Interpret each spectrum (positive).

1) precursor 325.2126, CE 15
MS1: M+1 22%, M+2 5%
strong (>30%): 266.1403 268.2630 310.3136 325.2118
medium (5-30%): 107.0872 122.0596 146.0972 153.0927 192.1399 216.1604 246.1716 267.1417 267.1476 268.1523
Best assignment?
Mass differences fit C3H9N to 266.1403. Retention time: 22.3 min.

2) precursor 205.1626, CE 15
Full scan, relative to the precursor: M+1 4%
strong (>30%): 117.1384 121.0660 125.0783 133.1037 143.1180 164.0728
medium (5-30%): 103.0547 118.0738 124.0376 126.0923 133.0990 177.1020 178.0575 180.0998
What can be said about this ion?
Unassigned. Retention time: 22.1 min.

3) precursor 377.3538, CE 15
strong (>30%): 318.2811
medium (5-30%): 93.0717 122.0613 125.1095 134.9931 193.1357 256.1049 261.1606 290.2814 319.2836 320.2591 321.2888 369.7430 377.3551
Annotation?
Mass differences fit C3H9N to 318.2811. Ranked ion formulas (unconfirmed): C24H45N2O+ (score 0.12, explains 44%). The spectrum may be mixed. Retention time: 22.4 min.

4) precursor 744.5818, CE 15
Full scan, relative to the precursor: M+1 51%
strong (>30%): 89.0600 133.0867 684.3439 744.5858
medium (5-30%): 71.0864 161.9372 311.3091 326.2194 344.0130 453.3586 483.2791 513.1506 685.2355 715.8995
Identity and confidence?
By mass alone: 89.0600 C4H9O2+, 71.0864 C5H11+. Retention time: 22.3 min.

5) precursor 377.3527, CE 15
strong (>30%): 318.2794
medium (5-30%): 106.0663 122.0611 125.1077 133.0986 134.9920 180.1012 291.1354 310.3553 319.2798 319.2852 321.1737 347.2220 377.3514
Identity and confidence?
Mass differences fit C3H9N to 318.2794. By mass alone: 125.1077 C7H13N2+. The spectrum may be mixed. Retention time: 22.2 min.

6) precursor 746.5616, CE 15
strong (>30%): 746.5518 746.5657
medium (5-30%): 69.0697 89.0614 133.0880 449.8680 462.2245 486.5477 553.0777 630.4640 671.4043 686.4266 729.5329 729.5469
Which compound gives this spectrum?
Best ion formula, uncertain: C37H80NO13+. This spectrum alone may not be enough to confirm it. Retention time: 22.4 min.

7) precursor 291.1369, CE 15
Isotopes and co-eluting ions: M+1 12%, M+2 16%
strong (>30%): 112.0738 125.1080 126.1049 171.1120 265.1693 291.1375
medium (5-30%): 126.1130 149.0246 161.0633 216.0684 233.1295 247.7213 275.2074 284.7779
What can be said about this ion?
By mass alone: 125.1080 C7H13N2+. Ranked ion formulas (unconfirmed): C12H23N2O4S+ (score 0.18, explains 74%). Retention time: 22.3 min.

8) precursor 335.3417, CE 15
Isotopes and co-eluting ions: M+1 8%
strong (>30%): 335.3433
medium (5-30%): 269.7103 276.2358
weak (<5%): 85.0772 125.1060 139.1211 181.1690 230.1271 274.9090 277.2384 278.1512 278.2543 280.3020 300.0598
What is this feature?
By mass alone: 85.0772 C4H9N2+. Retention time: 22.3 min.

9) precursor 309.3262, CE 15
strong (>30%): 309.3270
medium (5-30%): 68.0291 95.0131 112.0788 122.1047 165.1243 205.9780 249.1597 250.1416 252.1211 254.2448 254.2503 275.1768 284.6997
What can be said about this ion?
Unassigned. The spectrum may be mixed. Retention time: 22.1 min.

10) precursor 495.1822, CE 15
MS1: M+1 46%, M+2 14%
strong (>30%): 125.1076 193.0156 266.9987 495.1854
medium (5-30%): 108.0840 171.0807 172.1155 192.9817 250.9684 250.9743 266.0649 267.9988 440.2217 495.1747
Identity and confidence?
Ranked ion formulas (unconfirmed): C24H32KN4O3S+ (score 0.77, explains 85%). If right, neutral C24H32N4O3S, [M+K]+. Assuming C24H32KN4O3S+: assigned ions: 172.1155 C9H18NS+, 171.0807 C12H11O+, 125.1076 C7H13N2+. Retention time: 22.4 min.

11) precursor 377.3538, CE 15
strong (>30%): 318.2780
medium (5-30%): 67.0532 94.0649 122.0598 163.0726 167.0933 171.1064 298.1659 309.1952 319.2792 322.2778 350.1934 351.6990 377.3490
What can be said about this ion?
Mass differences fit C3H9N to 318.2780. Ranked ion formulas (unconfirmed): C24H45N2O+ (score 0.14, explains 35%). The spectrum may be mixed. Retention time: 22.4 min.

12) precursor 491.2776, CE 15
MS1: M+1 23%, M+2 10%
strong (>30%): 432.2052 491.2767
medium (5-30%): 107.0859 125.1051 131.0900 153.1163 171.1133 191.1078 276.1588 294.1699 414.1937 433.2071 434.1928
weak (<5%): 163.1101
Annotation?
Mass differences fit C3H9N to 432.2052. By mass alone: 107.0859 C8H11+. Retention time: 22.2 min.

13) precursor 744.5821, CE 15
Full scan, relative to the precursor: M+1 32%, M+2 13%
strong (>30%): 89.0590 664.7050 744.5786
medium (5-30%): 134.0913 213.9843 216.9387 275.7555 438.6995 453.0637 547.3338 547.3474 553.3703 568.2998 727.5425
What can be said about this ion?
By mass alone: 89.0590 C4H9O2+. Retention time: 22.2 min.

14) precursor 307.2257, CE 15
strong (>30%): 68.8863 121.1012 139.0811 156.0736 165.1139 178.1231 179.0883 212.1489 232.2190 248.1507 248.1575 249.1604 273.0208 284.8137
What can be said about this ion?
Mass differences fit C3H9N to 248.1507. By mass alone: 121.1012 C9H13+. The spectrum may be mixed. Retention time: 22.4 min.

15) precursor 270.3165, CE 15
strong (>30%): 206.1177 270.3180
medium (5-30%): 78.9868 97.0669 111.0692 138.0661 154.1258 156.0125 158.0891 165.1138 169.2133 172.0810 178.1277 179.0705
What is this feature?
No confident match or formula. The spectrum may be mixed. Retention time: 22.4 min.

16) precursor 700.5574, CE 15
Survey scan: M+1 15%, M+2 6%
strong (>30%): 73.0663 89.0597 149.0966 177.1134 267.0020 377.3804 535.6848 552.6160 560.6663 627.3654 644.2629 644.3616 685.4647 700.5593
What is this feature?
By mass alone: 89.0597 C4H9O2+, 73.0663 C4H9O+. Retention time: 22.3 min.

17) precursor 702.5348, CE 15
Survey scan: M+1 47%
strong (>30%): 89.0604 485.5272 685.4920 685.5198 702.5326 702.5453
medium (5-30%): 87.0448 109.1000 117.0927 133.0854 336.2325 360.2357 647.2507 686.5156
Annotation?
By mass alone: 89.0604 C4H9O2+, 87.0448 C4H7O2+. Retention time: 22.4 min.

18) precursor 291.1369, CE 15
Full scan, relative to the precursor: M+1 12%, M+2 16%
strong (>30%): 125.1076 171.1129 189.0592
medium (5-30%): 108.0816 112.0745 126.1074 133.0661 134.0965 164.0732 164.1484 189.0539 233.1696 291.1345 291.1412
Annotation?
By mass alone: 125.1076 C7H13N2+, 108.0816 C7H10N+. Retention time: 22.3 min.

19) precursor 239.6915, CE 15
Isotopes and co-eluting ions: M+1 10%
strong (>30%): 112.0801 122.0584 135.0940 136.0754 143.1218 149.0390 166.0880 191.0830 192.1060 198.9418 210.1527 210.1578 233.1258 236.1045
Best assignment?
Not annotated. Retention time: 22.3 min.

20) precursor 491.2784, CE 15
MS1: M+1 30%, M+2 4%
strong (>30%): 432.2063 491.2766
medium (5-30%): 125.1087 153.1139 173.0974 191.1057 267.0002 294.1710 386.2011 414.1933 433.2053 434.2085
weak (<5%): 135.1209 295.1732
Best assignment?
Mass differences fit C3H9N to 432.2063. By mass alone: 125.1087 C7H13N2+. Retention time: 22.4 min.

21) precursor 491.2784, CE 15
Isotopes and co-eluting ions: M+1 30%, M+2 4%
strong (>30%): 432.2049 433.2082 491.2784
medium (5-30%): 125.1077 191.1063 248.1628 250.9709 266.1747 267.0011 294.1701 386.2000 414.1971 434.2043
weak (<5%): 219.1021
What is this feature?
Mass differences fit C3H9N to 432.2049. By mass alone: 125.1077 C7H13N2+. Retention time: 22.4 min.

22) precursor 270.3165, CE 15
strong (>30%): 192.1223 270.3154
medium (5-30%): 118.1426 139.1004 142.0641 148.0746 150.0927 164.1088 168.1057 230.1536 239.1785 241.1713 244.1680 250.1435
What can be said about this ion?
Unknown. The spectrum may be mixed. Retention time: 22.4 min.

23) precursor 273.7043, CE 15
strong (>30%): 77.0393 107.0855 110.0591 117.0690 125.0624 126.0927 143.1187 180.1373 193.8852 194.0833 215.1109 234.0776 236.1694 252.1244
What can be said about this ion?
Not annotated. The spectrum may be mixed. Retention time: 22.2 min.

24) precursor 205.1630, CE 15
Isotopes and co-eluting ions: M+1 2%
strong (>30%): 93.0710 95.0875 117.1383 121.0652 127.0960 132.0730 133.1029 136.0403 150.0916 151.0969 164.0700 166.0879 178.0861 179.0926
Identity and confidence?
Unassigned. Retention time: 22.3 min.

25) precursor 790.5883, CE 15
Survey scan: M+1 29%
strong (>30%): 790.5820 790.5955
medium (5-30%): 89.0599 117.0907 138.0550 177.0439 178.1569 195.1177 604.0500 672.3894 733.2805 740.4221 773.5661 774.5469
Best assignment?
Best ion formula, uncertain: C39H84NO14+. This spectrum alone may not be enough to confirm it. Retention time: 22.4 min.

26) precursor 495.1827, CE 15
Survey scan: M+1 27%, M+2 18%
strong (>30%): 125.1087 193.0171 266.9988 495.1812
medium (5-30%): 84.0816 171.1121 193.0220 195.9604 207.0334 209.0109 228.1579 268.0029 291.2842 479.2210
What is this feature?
By mass alone: 125.1087 C7H13N2+, 84.0816 C5H10N+. Retention time: 22.2 min.

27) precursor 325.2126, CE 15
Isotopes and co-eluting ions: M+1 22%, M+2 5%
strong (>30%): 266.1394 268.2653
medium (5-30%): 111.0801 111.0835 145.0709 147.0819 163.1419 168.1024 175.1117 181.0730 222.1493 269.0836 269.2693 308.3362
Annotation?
Mass differences fit C3H9N to 266.1394. By mass alone: 163.1419 C7H19N2O2+. Retention time: 22.3 min.

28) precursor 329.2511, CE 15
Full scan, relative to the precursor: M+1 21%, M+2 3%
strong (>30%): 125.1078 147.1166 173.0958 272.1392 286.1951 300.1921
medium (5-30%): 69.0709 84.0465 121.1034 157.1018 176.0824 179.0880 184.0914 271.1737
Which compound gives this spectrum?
By mass alone: 125.1078 C7H13N2+, 69.0709 C5H9+. Retention time: 22.3 min.

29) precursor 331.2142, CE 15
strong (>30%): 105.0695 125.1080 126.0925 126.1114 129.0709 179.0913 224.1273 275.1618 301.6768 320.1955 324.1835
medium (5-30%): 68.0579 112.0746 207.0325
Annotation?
By mass alone: 126.0925 C7H12NO+, 125.1080 C7H13N2+. The spectrum may be mixed. Retention time: 22.3 min.

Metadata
Mass spectrometer: Waters SYNAPT G2-S
